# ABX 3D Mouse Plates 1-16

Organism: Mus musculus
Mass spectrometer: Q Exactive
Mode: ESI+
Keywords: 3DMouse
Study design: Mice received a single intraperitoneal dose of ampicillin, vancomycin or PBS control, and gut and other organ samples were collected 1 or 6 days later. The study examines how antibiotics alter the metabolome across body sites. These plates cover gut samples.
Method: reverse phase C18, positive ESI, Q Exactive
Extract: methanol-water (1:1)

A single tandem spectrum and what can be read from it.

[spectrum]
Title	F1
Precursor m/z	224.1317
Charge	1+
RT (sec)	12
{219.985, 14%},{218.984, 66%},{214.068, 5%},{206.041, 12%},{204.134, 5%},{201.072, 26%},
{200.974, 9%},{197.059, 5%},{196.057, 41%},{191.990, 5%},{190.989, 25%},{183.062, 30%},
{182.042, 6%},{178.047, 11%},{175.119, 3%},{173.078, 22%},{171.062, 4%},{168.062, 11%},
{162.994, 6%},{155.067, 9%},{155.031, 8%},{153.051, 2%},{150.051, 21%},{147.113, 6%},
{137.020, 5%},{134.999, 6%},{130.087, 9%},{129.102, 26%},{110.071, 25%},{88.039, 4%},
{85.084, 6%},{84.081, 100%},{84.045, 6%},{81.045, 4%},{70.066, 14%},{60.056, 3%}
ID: Small ions: 147.113 C6H15N2O2+. No confident formula. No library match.
